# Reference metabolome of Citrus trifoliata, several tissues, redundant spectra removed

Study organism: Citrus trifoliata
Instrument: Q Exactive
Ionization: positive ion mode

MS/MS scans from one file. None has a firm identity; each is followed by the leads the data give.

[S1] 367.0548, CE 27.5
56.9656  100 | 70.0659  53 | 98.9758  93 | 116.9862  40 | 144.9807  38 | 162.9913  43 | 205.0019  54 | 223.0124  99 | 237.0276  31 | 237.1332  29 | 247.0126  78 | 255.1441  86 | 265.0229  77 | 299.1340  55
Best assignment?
Reads as calcium adduct ion (CaC11H19O11+).

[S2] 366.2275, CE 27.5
84.0815  54 C5H10N+ | 144.1020  100 C7H14NO2+ | 283.0600  8 | 366.2278  16 precursor
Which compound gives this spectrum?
Ion formula probably C20H32NO5+.

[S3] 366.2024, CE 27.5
60.0452  22 C2H6NO+ | 84.0814  20 C5H10N+ | 86.0971  69 C5H12N+ | 87.0559  17 C3H7N2O+ | 120.0811  34 C8H10N+ | 128.1072  9 C7H14NO+ | 144.1020  29 C7H14NO2+ | 162.0914  10 C10H12NO+ | 166.0863  13 C9H12NO2+ | 173.1286  100 C8H17N2O2+ loss of C10H11NO3 | 201.1234  22 C9H17N2O3+ loss of C9H11NO2 | 207.1131  9 C11H15N2O2+ loss of C7H13NO3 | 230.1540  14 C15H20NO+ loss of C3H8N2O4 | 292.1906  25 C17H26NO3+ loss of CH2N2O2
Identity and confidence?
[M+H]+ of C18H27N3O5; a weak lead is Ser-Leu-Phe, CC(C)CC(NC(=O)C(N)CO)C(=O)NC(Cc1ccccc1)C(=O)O or something close to it. Class: Polypeptides.
Chance of each structure for C18H27N3O5 [M+H]+: 0.26 Ser-Leu-Phe, CC(C)CC(NC(=O)C(N)CO)C(=O)NC(Cc1ccccc1)C(=O)O | 0.07 Ser-Ile-Phe, CCC(C)C(NC(=O)C(N)CO)C(=O)NC(Cc1ccccc1)C(=O)O | 0.67 something else

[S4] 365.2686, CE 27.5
57.0707  3 C4H9+ | 67.0550  9 C5H7+ | 81.0705  10 C6H9+ | 93.0704  5 C7H9+ | 95.0861  10 C7H11+ | 107.0859  4 C8H11+ | 109.1016  4 C8H13+ | 151.0754  4 C9H11O2+ | 152.0832  6 C9H12O2+• | 165.0910  9 C10H13O2+ | 194.1304  4 C12H18O2+• | 333.2423  3 C21H33O3+ loss of CH4O | 347.2581  17 C22H35O3+ loss of H2O | 365.2687  100 precursor
Best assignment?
Likely formula C22H36O4 ([M+H]+, ion C22H37O4+).

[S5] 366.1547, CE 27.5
69.0343  7 C4H5O+ | 85.0291  9 C4H5O2+ | 97.0289  4 C5H5O2+ | 186.0914  76 C12H12NO+ loss of C6H12O6 | 204.1019  100 C12H14NO2+ loss of C6H10O5 | 366.1548  34 precursor
Annotation?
Likely formula C18H23NO7 ([M+H]+, ion C18H24NO7+).
Chance of each structure for C18H23NO7 [M+H]+: 0.18 O=C(CCCc1c[nH]c2ccccc12)OC1OC(CO)C(O)C(O)C1O | 0.05 OCC1OC(OCCNc2cc(O)cc3ccccc23)C(O)C(O)C1O (in silico) | 0.77 something else

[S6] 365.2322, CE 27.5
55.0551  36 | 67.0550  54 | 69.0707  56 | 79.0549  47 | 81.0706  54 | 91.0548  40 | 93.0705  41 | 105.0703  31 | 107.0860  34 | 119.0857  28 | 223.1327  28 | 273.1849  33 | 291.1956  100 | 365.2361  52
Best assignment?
Small ions: 119.0857 C9H11+, 107.0860 C8H11+, 105.0703 C8H9+, 93.0705 C7H9+, 91.0548 C7H7+.

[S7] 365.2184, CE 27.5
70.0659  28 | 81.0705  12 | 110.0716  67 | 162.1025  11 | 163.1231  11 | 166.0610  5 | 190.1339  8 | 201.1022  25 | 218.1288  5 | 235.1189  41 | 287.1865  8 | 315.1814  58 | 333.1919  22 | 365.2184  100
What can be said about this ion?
Precursor loses CH4O to 333.1919. Small ions: 166.0610 C7H8N3O2+, 163.1231 C10H15N2+, 162.1025 C9H12N3+, 110.0716 C5H8N3+. Tentative formulas, best first: C18H29N4O4+ (score 0.36, explains 76%).

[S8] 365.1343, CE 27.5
176.0707  8 C10H10NO2+ loss of C7H11NO5 | 203.0817  18 C11H11N2O2+ loss of C6H10O5 | 217.0978  16 C12H13N2O2+ loss of C5H8O5 | 227.0816  17 C13H11N2O2+ loss of C4H10O5 | 241.0976  7 C14H13N2O2+ loss of C3H8O5 | 245.0923  50 C13H13N2O3+ loss of C4H8O4 | 259.1079  13 C14H15N2O3+ loss of C3H6O4 | 263.1028  29 C13H15N2O4+ loss of C4H6O3 | 287.1026  19 C15H15N2O4+ loss of C2H6O3 | 291.0980  9 C14H15N2O5+ loss of C3H6O2 | 305.1131  87 C15H17N2O5+ loss of C2H4O2 | 323.1237  34 C15H19N2O6+ loss of C2H2O | 333.1079  18 C16H17N2O6+ loss of CH4O | 365.1343  100 precursor
Best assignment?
Likely formula C17H20N2O7 ([M+H]+, ion C17H21N2O7+).

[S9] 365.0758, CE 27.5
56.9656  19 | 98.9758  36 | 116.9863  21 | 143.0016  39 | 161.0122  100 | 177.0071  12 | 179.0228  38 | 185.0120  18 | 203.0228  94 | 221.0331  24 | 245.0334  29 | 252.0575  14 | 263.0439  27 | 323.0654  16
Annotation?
Reads as calcium adduct ion (CaC12H21O10+).

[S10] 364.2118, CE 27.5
67.0550  11 C5H7+ | 69.0706  16 C5H9+ | 93.0703  9 C7H9+ | 95.0134  9 C5H3O2+ | 95.0497  18 C6H7O+ | 175.0393  100 C10H7O3+ loss of C10H23NO2 | 187.0395  8 C11H7O3+ loss of C9H23NO2 | 213.0918  11 | 229.0855  29 | 247.0967  71 C14H15O4+ loss of C6H15NO | 255.1376  23 C17H19O2+ loss of C3H11NO3 | 273.1489  11 C17H21O3+ loss of C3H9NO2 | 297.1479  7 C19H21O3+ loss of CH9NO2 | 329.1743  15 C20H25O4+ loss of H2O + NH3
Annotation?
Ion formula probably C20H30NO5+.

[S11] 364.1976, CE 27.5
81.0341  4 C5H5O+ | 136.0619  100 C5H6N5+ | 364.1979  36 precursor
What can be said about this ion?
Ion formula probably C17H26N5O4+.

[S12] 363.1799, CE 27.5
55.0551  15 C4H7+ | 67.0551  22 C5H7+ | 70.0809  11 | 85.0656  15 C5H9O+ | 91.0547  12 C7H7+ | 147.0440  15 C9H7O2+ | 159.0442  9 C10H7O2+ | 175.0391  100 C10H7O3+ loss of C10H20O3 | 187.0389  26 C11H7O3+ loss of C9H20O3 | 229.0860  31 C14H13O3+ loss of C6H14O3 | 241.0861  21 | 243.1019  18 C15H15O3+ loss of C5H12O3 | 247.0967  53 C14H15O4+ loss of C6H12O2 | 313.1423  18
What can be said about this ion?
Tentatively COC(C)(C)C(O)COc1ccc2ccc(=O)oc2c1CC(=O)C(C)C (C20H26O6, [M+H]+). Class: Coumarins and derivatives.
Chance of each structure: 0.63 COC(C)(C)C(O)COc1ccc2ccc(=O)oc2c1CC(=O)C(C)C as [M+H]+ | 0.03 COC(C)(C)C(O)COc1ccc2ccc(=O)oc2c1CC(O)C(C)(C)O as [M+H-H2O]+ | 0.34 something else

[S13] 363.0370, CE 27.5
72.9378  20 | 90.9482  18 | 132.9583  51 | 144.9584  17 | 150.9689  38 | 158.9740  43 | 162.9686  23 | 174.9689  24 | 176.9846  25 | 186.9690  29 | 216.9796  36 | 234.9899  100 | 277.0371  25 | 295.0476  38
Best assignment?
Precursor loses C3H2O3 to 277.0371, C6H10O4 to 216.9796.

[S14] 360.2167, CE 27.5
57.0707  4 C4H9+ | 62.0317  3 | 69.0706  6 C5H9+ | 72.0816  4 | 147.0441  7 C9H7O2+ | 164.1379  4 | 171.0803  7 C12H11O+ loss of C9H19NO3 | 175.0391  100 C10H7O3+ loss of C11H23NO | 177.0437  9 | 187.0398  10 C11H7O3+ loss of C10H23NO | 195.0539  4 | 203.1442  4 | 229.0855  23 C14H13O3+ loss of C7H17NO | 247.0968  88 C14H15O4+ loss of C7H15N
Identity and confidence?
Likely formula C21H26O4 ([M+NH4]+, ion C21H30NO4+). Class: Coumarins and derivatives.

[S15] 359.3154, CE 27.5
57.0708  100 C4H9+ | 67.0551  37 C5H7+ | 69.0707  21 C5H9+ | 71.0863  77 C5H11+ | 81.0705  45 C6H9+ | 83.0862  20 C6H11+ | 85.1018  47 C6H13+ | 95.0861  69 C7H11+ | 97.1018  24 C7H13+ | 105.0373  19 | 109.1015  37 C8H13+ | 123.1172  16 C9H15+ | 296.2944  43 | 341.3051  71 C21H41O3+ loss of H2O
Which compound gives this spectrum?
Probably MG 18:0, C21H42O4, as [M+H]+.

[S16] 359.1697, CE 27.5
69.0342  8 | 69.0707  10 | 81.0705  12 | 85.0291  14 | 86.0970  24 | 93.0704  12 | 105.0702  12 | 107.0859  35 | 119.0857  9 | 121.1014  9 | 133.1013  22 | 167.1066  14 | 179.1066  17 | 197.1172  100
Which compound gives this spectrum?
Precursor loses C6H10O5 to 197.1172, C6H12O6 to 179.1066. Small ions: 133.1013 C10H13+, 121.1014 C9H13+, 119.0857 C9H11+, 107.0859 C8H11+, 105.0702 C8H9+, 93.0704 C7H9+, 86.0970 C5H12N+.

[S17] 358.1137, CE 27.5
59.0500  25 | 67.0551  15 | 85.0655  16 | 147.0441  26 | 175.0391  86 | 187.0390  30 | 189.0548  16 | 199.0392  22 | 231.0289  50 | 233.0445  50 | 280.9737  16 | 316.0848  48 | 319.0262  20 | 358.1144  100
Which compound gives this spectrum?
Tentative formulas, best first: C15H20NO9+ (score 0.19, explains 56%).

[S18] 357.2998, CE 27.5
55.0551  55 C4H7+ | 67.0551  72 C5H7+ | 69.0707  100 C5H9+ | 79.0550  47 C6H7+ | 81.0706  80 C6H9+ | 83.0862  58 C6H11+ | 93.0705  57 C7H9+ | 95.0861  85 C7H11+ | 107.0860  47 C8H11+ | 121.1014  89 C9H13+ | 135.1170  74 C10H15+ | 247.2423  84 C18H31+ loss of C3H10O4 | 265.2526  68 C18H33O+ loss of C3H8O3 | 339.2899  46 C21H39O3+ loss of H2O
Annotation?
A weak lead: MG 18:1, C21H40O4, [M+H]+.

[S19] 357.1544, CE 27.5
55.0551  28 C4H7+ | 67.0551  36 C5H7+ | 69.0343  100 C4H5O+ | 81.0342  36 C5H5O+ | 81.0705  37 C6H9+ | 83.0498  27 C5H7O+ | 85.0290  36 C4H5O2+ | 85.0654  43 C5H9O+ | 93.0704  31 C7H9+ | 95.0496  26 C6H7O+ | 109.0652  25 C7H9O+ | 123.0442  31 C7H7O2+ | 125.0963  97 C8H13O+ | 127.0392  25 C6H7O3+
What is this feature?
Ion formula probably C17H25O8+.

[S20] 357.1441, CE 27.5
97.0653  4 | 116.0498  10 C8H6N+ | 144.0444  19 C9H6NO+ | 162.0550  6 C9H8NO2+ loss of C10H13NO3 | 172.0393  63 C10H6NO2+ loss of C9H15NO3 | 204.0656  100 C11H10NO3+ loss of C8H11NO2 | 219.0650  4
What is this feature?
Likely formula C19H20N2O5 ([M+H]+, ion C19H21N2O5+).

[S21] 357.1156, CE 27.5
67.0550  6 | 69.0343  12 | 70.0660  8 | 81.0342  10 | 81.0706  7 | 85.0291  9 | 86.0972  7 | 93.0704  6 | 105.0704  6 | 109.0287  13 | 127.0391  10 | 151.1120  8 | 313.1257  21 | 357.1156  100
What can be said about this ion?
Precursor loses CO2 to 313.1257. Small ions: 151.1120 C10H15O+, 127.0391 C6H7O3+, 109.0287 C6H5O2+, 105.0704 C8H9+, 93.0704 C7H9+.

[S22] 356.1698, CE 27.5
67.0550  7 C5H7+ | 69.0342  6 C4H5O+ | 70.0660  8 C4H8N+ | 72.0815  27 C4H10N+ | 81.0342  7 C5H5O+ | 85.0290  8 C4H5O2+ | 86.0971  7 C5H12N+ | 95.0497  13 C6H7O+ | 105.0339  100 C7H5O+ | 127.0755  9 C7H11O2+ | 173.0808  5 C8H13O4+ loss of C9H13NO3 | 176.1070  12 C11H14NO+ loss of C6H12O6 | 194.1176  79 C11H16NO2+ loss of C6H10O5 | 338.0740  16
Which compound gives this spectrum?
Likely formula C17H25NO7 ([M+H]+, ion C17H26NO7+).

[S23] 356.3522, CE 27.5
55.0551  10 C4H7+ | 57.0708  2 C4H9+ | 58.0658  1 C3H8N+ | 69.0707  8 C5H9+ | 70.0659  13 C4H8N+ | 83.0862  4 C6H11+ | 88.0763  17 C4H10NO+ | 97.1019  2 C7H13+ | 102.0919  4 C5H12NO+ | 106.0867  8 C4H12NO2+ | 201.0551  1 | 273.1120  1 | 338.3416  6 C22H44NO+ loss of H2O | 356.3523  100 precursor
What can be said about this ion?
[M+H]+ of C22H45NO2; probably n-oleyldiethanolamine, CCCCCCCCC=CCCCCCCCCN(CCO)CCO or a near isomer.
Chance of each structure for C22H45NO2 [M+H]+: 0.72 n-oleyldiethanolamine, CCCCCCCCC=CCCCCCCCCN(CCO)CCO | 0.28 something else

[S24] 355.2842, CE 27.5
55.0551  36 C4H7+ | 67.0551  81 C5H7+ | 69.0707  53 C5H9+ | 79.0549  24 C6H7+ | 81.0706  100 C6H9+ | 83.0862  36 C6H11+ | 91.0549  23 C7H7+ | 93.0704  32 C7H9+ | 95.0861  90 C7H11+ | 109.1015  52 C8H13+ | 121.1016  32 C9H13+ | 245.2264  53 C18H29+ loss of C3H10O4 | 263.2371  57 C18H31O+ loss of C3H8O3 | 337.2739  35 C21H37O3+ loss of H2O
Best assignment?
Likely formula C21H38O4 ([M+H]+, ion C21H39O4+).

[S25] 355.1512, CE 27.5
111.0419  3 C4H8NaO2+ | 198.0287  10 C10H7NaO3+• | 227.0315  24 C11H8NaO4+ loss of C8H16O | 230.0183  2 | 268.0709  4 | 286.0811  20 C14H15NaO5+• | 287.0888  61 C14H16NaO5+ loss of C5H8 | 288.0943  2 | 355.1515  100 precursor
Which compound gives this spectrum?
[M+Na]+ of C19H24O5; a weak lead is CC(C)=CCOc1ccc2ccc(=O)oc2c1CC(O)C(C)(C)O or something close to it. Class: Coumarins and derivatives.
Chance of each structure for C19H24O5 [M+Na]+: 0.40 CC(C)=CCOc1ccc2ccc(=O)oc2c1CC(O)C(C)(C)O | 0.60 something else

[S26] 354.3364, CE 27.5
55.0552  13 C4H7+ | 57.0708  17 C4H9+ | 58.0660  17 C3H8N+ | 60.0453  24 C2H6NO+ | 67.0550  11 C5H7+ | 69.0707  26 C5H9+ | 70.0660  10 C4H8N+ | 81.0705  20 C6H9+ | 83.0862  17 C6H11+ | 95.0861  20 C7H11+ | 105.0340  22 | 162.0914  12 | 336.3263  10 C22H42NO+ loss of H2O | 354.3365  100 precursor
Identity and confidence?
Likely formula C22H43NO2 ([M+H]+, ion C22H44NO2+).

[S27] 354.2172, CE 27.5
105.0339  100 C7H5O+ benzoyl | 134.0602  7 C8H8NO+ | 162.0913  83 C10H12NO+ loss of C11H16N2O | 176.1069  6 C11H14NO+ loss of C10H14N2O | 354.2174  58 precursor
Annotation?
[M+H]+ of C21H27N3O2, probably N-[4-(3-benzamidopropylamino)butyl]benzamide, O=C(NCCCCNCCCNC(=O)c1ccccc1)c1ccccc1. Class: Benzene and substituted derivatives.
Chance of each structure for C21H27N3O2 [M+H]+: 0.71 N-[4-(3-benzamidopropylamino)butyl]benzamide, O=C(NCCCCNCCCNC(=O)c1ccccc1)c1ccccc1 | 0.29 something else

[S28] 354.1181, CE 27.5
69.0343  5 C4H5O+ | 85.0290  9 C4H5O2+ | 97.0289  4 | 192.0655  100 C10H10NO3+ loss of C6H10O5 | 354.1177  6 precursor
What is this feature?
Likely formula C16H19NO8 ([M+H]+, ion C16H20NO8+).

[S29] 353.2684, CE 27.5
67.0551  80 C5H7+ | 79.0549  45 C6H7+ | 81.0706  90 C6H9+ | 91.0547  25 C7H7+ | 93.0705  60 C7H9+ | 95.0861  60 C7H11+ | 105.0703  24 C8H9+ | 107.0860  43 C8H11+ | 109.1016  36 C8H13+ | 121.1014  31 C9H13+ | 261.2215  100 C18H29O+ loss of C3H8O3 | 335.0914  36 | 337.0706  28 | 338.0782  24
Best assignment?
A weak lead: MG 18:3, C21H36O4, [M+H]+.
